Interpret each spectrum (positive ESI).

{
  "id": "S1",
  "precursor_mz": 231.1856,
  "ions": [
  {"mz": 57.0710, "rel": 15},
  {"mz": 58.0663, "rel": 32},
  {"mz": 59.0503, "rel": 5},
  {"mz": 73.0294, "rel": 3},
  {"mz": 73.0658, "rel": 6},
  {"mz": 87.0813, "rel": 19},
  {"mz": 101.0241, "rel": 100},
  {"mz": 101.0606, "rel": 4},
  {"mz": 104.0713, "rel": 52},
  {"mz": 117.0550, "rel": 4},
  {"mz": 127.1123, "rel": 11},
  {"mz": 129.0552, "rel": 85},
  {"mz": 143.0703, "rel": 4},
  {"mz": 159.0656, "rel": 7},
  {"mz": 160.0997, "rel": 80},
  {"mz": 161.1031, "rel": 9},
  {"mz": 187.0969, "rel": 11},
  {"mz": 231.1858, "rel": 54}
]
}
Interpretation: No formula scored well. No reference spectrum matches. Eluted at 8.6 min.

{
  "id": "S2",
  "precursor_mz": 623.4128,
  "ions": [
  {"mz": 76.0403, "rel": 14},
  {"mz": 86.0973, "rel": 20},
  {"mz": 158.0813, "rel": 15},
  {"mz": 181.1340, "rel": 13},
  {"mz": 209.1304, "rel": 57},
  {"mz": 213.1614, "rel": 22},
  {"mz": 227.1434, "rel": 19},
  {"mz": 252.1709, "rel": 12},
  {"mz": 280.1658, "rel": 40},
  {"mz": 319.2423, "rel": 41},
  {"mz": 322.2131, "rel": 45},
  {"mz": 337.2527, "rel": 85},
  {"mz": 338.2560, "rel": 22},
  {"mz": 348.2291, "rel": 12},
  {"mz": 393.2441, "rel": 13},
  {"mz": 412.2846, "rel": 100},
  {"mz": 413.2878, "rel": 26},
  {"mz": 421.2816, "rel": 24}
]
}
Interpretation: Low-mass fragments fit 86.0973 C5H12N+. Possible markers: 86.0973 (leucine or isoleucine immonium). No formula scored well. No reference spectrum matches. Eluted at 8.6 min.

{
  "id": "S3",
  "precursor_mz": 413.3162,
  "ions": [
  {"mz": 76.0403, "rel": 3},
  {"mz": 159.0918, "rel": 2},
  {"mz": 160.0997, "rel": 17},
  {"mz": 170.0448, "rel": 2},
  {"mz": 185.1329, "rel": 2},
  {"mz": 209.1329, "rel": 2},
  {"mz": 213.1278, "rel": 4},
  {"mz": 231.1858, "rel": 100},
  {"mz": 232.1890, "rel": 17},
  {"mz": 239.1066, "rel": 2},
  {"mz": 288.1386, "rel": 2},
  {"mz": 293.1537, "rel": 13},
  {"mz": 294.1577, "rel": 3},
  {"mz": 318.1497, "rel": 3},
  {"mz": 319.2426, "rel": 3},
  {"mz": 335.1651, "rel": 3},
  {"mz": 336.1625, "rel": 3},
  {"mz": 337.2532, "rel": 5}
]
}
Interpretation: Formula candidates: C26H41N2O2+ (57% of fragment height). If right, neutral C26H40N2O2, [M+H]+. Under C26H41N2O2+: peaks explained: 337.2532 C24H33O+, 231.1858 C15H23N2+, 213.1278 C15H17O+. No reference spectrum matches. Eluted at 8.6 min.

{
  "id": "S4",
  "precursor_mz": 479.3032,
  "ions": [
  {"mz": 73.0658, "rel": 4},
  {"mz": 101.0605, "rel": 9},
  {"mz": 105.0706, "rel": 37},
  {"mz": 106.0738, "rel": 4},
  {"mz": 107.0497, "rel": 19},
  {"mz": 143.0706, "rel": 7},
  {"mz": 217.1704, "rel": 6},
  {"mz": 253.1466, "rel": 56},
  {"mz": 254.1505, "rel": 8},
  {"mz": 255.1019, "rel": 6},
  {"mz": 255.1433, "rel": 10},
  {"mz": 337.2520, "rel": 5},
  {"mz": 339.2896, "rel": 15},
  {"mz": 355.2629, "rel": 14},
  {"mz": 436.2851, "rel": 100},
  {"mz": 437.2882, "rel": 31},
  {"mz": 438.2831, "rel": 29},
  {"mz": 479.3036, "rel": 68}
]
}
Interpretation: Low-mass fragments fit 107.0497 C7H7O+, 105.0706 C8H9+, 101.0605 C5H9O2+. No formula scored well. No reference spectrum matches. Eluted at 8.6 min.

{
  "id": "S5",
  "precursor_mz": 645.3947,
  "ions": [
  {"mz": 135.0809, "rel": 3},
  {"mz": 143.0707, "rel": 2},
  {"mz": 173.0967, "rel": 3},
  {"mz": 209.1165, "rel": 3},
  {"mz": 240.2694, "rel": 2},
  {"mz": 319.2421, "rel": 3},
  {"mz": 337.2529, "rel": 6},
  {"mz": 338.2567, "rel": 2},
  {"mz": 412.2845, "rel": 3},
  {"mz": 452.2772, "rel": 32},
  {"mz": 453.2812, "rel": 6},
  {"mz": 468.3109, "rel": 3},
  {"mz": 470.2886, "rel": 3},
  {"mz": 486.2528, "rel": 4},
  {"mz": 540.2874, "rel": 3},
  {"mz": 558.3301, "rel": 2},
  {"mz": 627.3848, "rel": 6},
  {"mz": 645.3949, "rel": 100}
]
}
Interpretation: Low-mass fragments fit 135.0809 C9H11O+. No formula scored well. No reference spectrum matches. Eluted at 8.6 min.

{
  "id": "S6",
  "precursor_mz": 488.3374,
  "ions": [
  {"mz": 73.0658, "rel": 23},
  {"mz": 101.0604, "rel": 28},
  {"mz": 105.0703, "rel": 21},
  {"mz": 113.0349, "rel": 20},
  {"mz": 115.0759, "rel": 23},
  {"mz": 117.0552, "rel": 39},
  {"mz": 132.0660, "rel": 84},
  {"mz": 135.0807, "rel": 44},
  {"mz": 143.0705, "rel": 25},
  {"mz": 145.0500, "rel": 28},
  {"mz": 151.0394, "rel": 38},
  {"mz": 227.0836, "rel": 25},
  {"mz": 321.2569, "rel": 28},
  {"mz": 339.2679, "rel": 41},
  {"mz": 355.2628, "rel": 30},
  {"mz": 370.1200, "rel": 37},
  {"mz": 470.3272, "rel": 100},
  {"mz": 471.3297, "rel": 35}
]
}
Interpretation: Tentative composition C29H46NO5+. Likely class: Steroids and steroid derivatives. Eluted at 8.6 min.
Annotated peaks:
  470.3272 = C29H44NO4+
  355.2628 = C24H35O2+
  339.2679 = C24H35O+
  151.0394 = C8H7O3+
  145.0500 = C6H9O4+
  135.0807 = C9H11O+
  132.0660 = C5H10NO3+
  117.0552 = C5H9O3+
  115.0759 = C6H11O2+
  105.0703 = C8H9+
  101.0604 = C5H9O2+
  73.0658 = C4H9O+

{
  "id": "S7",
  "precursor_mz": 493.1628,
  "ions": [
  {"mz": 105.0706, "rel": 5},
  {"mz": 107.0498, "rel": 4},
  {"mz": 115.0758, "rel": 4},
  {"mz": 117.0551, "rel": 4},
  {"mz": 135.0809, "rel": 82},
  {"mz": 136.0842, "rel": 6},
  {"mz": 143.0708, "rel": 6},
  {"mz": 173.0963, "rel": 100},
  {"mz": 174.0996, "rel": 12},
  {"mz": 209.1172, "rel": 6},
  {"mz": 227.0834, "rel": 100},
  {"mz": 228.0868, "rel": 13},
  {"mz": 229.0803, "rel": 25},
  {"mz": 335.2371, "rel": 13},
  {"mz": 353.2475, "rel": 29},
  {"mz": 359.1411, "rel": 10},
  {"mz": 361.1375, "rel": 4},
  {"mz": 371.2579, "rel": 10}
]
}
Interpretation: Low-mass fragments fit 135.0809 C9H11O+. Formula candidates: C23H29N2O8S+ (77% of fragment height). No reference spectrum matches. Eluted at 8.6 min.

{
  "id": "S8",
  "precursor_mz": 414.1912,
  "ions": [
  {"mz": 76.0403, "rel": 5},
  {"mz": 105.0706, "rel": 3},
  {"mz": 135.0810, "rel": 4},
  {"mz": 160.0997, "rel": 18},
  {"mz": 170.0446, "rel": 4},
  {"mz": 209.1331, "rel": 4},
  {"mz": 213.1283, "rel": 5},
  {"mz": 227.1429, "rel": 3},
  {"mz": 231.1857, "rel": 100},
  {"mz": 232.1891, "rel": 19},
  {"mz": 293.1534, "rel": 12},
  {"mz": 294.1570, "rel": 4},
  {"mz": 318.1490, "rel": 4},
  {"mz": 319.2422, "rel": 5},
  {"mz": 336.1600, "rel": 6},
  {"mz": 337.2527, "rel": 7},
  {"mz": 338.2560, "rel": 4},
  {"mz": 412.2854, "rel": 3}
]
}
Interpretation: The ion is C23H28NO6+. A better scan would help confirm this. Much of the strong signal is not assigned to this ion. Eluted at 8.6 min.

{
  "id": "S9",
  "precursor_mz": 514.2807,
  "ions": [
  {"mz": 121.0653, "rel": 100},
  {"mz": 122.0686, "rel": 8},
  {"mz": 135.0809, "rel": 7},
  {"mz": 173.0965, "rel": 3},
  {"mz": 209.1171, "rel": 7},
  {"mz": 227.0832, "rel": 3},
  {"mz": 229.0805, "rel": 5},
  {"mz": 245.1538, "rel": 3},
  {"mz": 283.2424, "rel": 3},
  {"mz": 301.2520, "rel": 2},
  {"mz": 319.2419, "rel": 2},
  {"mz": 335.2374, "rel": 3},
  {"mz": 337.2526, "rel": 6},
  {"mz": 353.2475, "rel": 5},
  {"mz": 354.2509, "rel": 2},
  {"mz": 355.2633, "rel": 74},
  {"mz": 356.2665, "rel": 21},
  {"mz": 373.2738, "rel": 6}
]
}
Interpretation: Low-mass fragments fit 135.0809 C9H11O+, 121.0653 C8H9O+. No formula scored well. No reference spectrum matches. Eluted at 8.7 min.

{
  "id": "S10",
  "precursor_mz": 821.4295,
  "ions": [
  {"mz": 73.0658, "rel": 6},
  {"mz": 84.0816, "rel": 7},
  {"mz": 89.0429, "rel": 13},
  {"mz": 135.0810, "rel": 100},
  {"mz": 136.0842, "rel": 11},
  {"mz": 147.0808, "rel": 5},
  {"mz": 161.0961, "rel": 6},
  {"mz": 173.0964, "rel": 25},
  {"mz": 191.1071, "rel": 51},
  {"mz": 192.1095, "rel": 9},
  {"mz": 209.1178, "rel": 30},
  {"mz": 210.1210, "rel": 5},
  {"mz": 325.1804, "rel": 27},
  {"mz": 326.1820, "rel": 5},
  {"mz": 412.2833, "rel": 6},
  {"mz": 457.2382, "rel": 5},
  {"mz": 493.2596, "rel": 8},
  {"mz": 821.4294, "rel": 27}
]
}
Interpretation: Low-mass fragments fit 135.0810 C9H11O+, 84.0816 C5H10N+. No formula scored well. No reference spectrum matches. Eluted at 8.7 min.

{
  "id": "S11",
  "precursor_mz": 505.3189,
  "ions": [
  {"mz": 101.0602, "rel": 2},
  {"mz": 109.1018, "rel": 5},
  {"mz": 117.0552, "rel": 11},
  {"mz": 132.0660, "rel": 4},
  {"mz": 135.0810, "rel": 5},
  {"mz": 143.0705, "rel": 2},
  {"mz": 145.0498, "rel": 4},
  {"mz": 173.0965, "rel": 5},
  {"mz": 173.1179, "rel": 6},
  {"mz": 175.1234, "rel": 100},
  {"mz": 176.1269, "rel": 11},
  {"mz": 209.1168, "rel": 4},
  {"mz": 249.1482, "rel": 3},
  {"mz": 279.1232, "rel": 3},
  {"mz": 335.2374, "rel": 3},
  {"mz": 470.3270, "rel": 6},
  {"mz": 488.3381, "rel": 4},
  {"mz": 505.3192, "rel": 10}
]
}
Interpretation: Low-mass fragments fit 173.1179 C9H17O3+, 117.0552 C5H9O3+. No formula scored well. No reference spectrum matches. Eluted at 8.7 min.

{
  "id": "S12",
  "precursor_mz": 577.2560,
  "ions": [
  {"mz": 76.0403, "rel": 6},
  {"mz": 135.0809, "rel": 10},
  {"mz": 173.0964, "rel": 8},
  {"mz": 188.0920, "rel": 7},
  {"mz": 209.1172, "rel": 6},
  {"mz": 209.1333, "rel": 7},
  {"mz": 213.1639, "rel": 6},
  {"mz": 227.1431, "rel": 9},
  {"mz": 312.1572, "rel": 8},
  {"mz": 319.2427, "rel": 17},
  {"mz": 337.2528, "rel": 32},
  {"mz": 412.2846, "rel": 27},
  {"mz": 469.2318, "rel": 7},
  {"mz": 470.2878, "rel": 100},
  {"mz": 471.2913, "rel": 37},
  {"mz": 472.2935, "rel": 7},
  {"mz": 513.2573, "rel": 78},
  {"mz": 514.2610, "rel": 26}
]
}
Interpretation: Low-mass fragments fit 135.0809 C9H11O+, 76.0403 C2H6NO2+. No formula scored well. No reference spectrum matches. Eluted at 8.7 min.

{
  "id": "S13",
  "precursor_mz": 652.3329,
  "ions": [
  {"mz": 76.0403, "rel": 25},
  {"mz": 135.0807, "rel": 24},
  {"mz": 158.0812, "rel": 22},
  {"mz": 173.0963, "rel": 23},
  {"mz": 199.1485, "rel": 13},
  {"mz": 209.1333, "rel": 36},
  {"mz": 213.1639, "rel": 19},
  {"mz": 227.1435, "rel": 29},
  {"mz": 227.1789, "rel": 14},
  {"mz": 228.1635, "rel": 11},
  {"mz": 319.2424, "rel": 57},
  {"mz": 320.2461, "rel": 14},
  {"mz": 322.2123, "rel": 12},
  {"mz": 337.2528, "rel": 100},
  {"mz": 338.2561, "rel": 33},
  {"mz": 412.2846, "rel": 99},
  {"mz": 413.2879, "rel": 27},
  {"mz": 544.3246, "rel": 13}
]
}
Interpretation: Low-mass fragments fit 135.0807 C9H11O+. No formula scored well. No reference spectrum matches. Eluted at 8.7 min.

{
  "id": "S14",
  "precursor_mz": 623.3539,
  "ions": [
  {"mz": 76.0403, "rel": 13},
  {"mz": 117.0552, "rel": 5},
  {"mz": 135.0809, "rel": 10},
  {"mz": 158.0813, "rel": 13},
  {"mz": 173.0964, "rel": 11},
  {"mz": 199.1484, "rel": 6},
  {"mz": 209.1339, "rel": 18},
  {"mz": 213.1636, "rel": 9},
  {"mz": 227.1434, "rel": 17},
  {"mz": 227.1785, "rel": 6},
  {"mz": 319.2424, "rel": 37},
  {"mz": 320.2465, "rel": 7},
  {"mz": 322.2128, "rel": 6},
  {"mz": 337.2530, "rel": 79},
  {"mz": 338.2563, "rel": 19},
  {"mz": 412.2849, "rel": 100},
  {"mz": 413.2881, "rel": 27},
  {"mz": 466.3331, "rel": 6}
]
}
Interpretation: Low-mass fragments fit 135.0809 C9H11O+, 117.0552 C5H9O3+. Formula candidates: C32H51N2O10+ (86% of fragment height). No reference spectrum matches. Eluted at 8.7 min.

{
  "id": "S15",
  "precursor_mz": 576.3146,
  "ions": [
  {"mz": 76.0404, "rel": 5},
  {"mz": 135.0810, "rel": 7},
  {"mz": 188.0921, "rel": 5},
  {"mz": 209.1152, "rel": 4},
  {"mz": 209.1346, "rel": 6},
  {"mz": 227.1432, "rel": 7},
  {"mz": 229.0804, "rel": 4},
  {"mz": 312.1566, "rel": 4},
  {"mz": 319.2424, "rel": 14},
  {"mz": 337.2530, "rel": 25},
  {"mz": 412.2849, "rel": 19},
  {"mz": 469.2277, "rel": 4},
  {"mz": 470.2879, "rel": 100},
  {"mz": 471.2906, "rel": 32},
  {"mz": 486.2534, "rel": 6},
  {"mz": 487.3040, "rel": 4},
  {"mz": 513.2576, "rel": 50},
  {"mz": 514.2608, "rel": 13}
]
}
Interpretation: Tentative composition C29H47NNaO9+. This ion alone may not settle the call. Eluted at 8.7 min.
Annotated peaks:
  487.3040 = C27H44NaO6+
  470.2879 = C26H41NNaO5+
  337.2530 = C24H33O+
  227.1432 = C16H19O+
  209.1152 = C10H18NaO3+
  188.0921 = C8H14NO4+
  135.0810 = C9H11O+
  76.0404 = C2H6NO2+

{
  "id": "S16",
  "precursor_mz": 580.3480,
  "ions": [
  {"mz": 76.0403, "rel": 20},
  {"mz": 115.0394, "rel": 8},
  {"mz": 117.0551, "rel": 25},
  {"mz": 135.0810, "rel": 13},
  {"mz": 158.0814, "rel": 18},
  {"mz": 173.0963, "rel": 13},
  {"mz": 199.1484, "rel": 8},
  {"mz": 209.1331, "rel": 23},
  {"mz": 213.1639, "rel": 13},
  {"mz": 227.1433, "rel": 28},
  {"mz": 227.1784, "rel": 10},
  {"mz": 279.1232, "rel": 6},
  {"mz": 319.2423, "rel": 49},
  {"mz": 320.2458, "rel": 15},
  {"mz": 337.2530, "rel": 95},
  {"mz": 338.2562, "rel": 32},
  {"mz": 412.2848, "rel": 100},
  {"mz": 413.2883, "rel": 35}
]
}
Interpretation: Ion C31H50NO9+, likely [M+H]+ of C31H49NO9; structure open. Likely class: Steroids and steroid derivatives. Eluted at 8.8 min.
Annotated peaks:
  412.2848 = C26H38NO3+
  337.2530 = C24H33O+
  279.1232 = C15H19O5+
  227.1433 = C16H19O+
  213.1639 = C16H21+
  209.1331 = C16H17+
  199.1484 = C15H19+
  173.0963 = C12H13O+
  158.0814 = C7H12NO3+
  135.0810 = C9H11O+
  117.0551 = C5H9O3+
  115.0394 = C5H7O3+
  76.0403 = C2H6NO2+

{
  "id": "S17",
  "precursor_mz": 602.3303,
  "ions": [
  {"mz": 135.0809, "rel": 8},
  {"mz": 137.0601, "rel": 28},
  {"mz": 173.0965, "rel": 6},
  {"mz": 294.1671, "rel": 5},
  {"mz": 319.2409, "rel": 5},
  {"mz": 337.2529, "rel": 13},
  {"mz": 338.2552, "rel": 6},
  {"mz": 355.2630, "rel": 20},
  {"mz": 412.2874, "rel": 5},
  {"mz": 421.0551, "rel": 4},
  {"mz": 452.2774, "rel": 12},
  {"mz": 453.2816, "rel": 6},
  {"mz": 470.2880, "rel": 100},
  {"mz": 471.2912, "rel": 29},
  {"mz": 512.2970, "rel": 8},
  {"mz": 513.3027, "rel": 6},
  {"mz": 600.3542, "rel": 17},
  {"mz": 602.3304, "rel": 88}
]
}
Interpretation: Ion C31H49NNaO9+, likely [M+Na]+ of C31H49NO9; structure open. This ion alone may not settle the call. Eluted at 8.8 min.
Annotated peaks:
  602.3304 = C31H49NNaO9+ (precursor)
  470.2880 = C26H41NNaO5+
  452.2774 = C26H39NNaO4+
  412.2874 = C26H38NO3+
  337.2529 = C24H33O+
  173.0965 = C12H13O+
  137.0601 = C8H9O2+
  135.0809 = C9H11O+

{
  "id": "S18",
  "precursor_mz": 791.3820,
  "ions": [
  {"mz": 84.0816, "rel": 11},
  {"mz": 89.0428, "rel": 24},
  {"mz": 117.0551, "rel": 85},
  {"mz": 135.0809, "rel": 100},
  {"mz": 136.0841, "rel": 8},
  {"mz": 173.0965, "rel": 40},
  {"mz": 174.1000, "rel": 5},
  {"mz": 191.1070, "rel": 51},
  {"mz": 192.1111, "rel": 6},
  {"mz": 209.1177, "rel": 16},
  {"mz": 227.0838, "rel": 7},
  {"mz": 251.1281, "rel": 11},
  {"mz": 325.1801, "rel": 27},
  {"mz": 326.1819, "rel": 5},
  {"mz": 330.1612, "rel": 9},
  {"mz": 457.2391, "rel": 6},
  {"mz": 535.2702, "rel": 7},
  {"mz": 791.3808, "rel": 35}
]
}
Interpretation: Low-mass fragments fit 135.0809 C9H11O+, 117.0551 C5H9O3+, 84.0816 C5H10N+. No formula scored well. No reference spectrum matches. Eluted at 8.8 min.

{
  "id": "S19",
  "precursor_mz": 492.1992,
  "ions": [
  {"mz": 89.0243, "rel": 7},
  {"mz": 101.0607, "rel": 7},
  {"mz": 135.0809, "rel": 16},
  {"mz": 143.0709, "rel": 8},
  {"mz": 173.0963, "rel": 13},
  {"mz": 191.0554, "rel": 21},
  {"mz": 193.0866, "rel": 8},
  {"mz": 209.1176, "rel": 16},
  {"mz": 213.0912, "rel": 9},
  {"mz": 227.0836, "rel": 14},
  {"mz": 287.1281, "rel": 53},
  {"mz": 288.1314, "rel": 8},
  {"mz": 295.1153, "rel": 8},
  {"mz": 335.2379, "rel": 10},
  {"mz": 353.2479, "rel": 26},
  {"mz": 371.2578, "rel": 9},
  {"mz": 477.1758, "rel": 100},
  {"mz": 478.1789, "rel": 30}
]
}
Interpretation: Low-mass fragments fit 135.0809 C9H11O+, 101.0607 C5H9O2+. Formula candidates: C26H31NNaO7+ (79% of fragment height). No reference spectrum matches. Eluted at 8.8 min.

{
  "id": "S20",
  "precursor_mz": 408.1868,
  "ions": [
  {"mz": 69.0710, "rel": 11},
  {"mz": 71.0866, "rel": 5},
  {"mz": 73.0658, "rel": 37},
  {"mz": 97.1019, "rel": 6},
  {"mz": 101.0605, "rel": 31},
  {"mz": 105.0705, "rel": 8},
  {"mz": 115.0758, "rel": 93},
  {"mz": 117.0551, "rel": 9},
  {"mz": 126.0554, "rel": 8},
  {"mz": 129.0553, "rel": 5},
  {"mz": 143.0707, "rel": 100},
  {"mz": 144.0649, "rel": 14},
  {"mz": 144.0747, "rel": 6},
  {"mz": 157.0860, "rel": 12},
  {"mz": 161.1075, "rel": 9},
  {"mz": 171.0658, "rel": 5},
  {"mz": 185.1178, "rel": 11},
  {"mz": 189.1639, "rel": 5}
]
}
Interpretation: Low-mass fragments fit 161.1075 C10H13N2+, 126.0554 C6H8NO2+, 117.0551 C5H9O3+, 115.0758 C6H11O2+, 105.0705 C8H9+, 101.0605 C5H9O2+, 97.1019 C7H13+. No formula scored well. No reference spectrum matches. Eluted at 8.8 min.

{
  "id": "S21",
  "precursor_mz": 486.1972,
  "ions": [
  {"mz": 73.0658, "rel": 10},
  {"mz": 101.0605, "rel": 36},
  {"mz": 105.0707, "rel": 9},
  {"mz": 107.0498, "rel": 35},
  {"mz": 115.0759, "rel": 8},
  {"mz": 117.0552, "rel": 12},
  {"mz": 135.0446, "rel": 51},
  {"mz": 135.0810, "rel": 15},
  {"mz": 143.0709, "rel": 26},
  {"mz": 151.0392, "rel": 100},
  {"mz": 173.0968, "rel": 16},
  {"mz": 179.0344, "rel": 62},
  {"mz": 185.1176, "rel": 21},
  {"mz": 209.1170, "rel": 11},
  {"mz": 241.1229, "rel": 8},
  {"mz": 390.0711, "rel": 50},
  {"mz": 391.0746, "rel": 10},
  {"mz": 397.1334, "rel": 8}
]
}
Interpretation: Formula candidates: C22H32NO11+ (77% of fragment height). If right, neutral C22H28O11, [M+NH4]+. Under C22H32NO11+: assigned ions: 241.1229 C16H17O2+, 209.1170 C12H17O3+, 185.1176 C10H17O3+, 179.0344 C9H7O4+, 173.0968 C12H13O+, 151.0392 C8H7O3+, 135.0810 C9H11O+, 135.0446 C8H7O2+, 117.0552 C5H9O3+, 115.0759 C6H11O2+, 107.0498 C7H7O+, 105.0707 C8H9+, 101.0605 C5H9O2+, 73.0658 C4H9O+. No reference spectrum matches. Eluted at 8.9 min.

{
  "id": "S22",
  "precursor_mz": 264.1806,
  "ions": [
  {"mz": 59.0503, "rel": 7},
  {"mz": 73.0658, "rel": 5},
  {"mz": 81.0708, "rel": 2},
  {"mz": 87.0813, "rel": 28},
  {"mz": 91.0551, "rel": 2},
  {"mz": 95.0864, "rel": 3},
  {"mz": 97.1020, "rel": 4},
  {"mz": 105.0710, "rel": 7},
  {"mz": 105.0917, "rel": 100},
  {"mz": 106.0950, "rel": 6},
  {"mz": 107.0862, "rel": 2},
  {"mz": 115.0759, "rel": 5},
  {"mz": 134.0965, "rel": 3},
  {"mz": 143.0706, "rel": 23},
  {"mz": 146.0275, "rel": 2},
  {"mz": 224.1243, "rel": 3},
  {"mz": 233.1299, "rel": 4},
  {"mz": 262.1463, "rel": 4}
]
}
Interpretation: Ion C12H26NO5+, likely [M+NH4]+ of C12H22O5; structure open. Eluted at 8.9 min.
Annotated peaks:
  115.0759 = C6H11O2+
  105.0917 = C5H13O2+
  105.0710 = C8H9+
  97.1020 = C7H13+
  87.0813 = C5H11O+
  73.0658 = C4H9O+
  59.0503 = C3H7O+

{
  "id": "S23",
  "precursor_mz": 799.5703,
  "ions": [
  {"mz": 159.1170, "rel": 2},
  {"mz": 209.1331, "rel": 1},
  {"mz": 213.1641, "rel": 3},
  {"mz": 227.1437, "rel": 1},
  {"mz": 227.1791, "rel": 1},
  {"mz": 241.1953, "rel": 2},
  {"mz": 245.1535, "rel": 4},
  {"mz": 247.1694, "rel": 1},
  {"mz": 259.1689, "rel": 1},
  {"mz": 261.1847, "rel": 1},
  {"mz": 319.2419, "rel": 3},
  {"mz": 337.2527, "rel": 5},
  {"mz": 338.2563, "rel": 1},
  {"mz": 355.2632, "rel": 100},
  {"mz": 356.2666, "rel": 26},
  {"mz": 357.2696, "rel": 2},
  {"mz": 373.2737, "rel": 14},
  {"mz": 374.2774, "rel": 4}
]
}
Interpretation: Tentative composition C48H79O9+. This ion alone may not settle the call. Eluted at 8.9 min.
Annotated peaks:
  373.2737 = C24H37O3+
  355.2632 = C24H35O2+
  337.2527 = C24H33O+
  245.1535 = C16H21O2+

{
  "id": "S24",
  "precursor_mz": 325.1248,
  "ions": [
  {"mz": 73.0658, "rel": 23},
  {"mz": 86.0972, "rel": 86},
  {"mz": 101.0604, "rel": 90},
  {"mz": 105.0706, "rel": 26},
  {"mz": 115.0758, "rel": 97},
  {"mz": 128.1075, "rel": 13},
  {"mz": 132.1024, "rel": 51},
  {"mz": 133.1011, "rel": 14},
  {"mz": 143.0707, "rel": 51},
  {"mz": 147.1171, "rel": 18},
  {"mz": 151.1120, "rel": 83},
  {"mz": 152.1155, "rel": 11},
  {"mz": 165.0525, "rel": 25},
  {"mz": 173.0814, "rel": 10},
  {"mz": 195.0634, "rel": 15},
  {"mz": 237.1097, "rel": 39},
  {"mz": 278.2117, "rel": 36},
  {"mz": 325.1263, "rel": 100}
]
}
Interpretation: Low-mass fragments fit 147.1171 C11H15+, 133.1011 C10H13+, 132.1024 C6H14NO2+, 115.0758 C6H11O2+, 105.0706 C8H9+, 101.0604 C5H9O2+, 86.0972 C5H12N+. Possible markers: 86.0972 (leucine or isoleucine immonium). No formula scored well. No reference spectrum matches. Eluted at 9.0 min.

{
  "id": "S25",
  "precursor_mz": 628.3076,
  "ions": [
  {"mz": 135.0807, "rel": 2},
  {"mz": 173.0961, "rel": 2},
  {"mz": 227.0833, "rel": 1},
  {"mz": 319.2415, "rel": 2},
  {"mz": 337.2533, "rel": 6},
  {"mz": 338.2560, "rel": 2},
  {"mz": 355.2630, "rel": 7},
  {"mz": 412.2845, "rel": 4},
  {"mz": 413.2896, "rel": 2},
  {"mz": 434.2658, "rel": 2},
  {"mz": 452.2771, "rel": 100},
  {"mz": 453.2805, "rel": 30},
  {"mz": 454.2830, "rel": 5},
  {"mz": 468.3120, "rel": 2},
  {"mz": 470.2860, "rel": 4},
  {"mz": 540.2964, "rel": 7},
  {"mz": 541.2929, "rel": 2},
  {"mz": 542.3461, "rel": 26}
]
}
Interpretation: Tentative composition C32H47NNaO10+. This ion alone may not settle the call. Eluted at 9.0 min.
Annotated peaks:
  452.2771 = C26H39NNaO4+
  337.2533 = C24H33O+

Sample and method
Organism: Fusarium fujikuroi
Instrument: Q Exactive
Material: culture extract
Treatment: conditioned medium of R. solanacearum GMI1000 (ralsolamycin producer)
Medium: high-nitrogen ICI medium (60 mM NH4NO3)
Dataset: Fusarium
